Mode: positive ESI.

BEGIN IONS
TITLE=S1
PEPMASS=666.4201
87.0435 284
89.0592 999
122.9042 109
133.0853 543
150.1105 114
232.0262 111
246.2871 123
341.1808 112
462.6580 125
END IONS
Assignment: Unassigned. The spectrum may be mixed. RT = 315 s Energy setting: 35.

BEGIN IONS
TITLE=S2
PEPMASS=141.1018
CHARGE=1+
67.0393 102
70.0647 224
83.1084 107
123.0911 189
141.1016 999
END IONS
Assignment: Likely formula C7H12N2O ([M+H]+, ion C7H13N2O+). Confidence 0.72. RT = 306 s Energy setting: 35.
Possible structures for C7H12N2O [M+H]+ (probability): 3-amino-5,6,7,7a-tetrahydro-1H-pyrrolizin-1-ol, NC1=CC(O)C2CCCN12 37%; 2-amino-1-(2,3-dihydropyrrol-1-yl)propan-1-one, CC(N)C(=O)N1C=CCC1 3%; something else 60%
Peak assignments: 70.0647 C4H8N+ loss of C3H5NO; 123.0911 C7H11N2+ loss of H2O; 141.1016 C7H13N2O+ precursor

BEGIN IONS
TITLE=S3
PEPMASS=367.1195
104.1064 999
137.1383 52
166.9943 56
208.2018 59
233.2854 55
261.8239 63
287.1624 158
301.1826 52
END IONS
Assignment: [2M+H]+ of C5H13NO4S; best candidate, uncertain: choline sulfate, C[N+](C)(C)CCOS(=O)(=O)[O-]. This ion alone may not settle the call. Confidence 0.68. The spectrum may be mixed. RT = 299 s Energy setting: 35.
Peak assignments: 104.1064 C5H14NO+; 166.9943 C3H7N2O2S2+

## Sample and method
Sample origin: Homo sapiens
Instrument: Obitrap ID-X Tribrid
Study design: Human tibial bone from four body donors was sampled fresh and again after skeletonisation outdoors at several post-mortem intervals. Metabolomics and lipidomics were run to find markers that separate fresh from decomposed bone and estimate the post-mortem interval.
Clinical group: deceased body donor
Material: tibial bone
Decomposition stage: Skeletonised
Method: HILIC, positive ESI, metabolomics
Time: 790 days post-mortem
Study: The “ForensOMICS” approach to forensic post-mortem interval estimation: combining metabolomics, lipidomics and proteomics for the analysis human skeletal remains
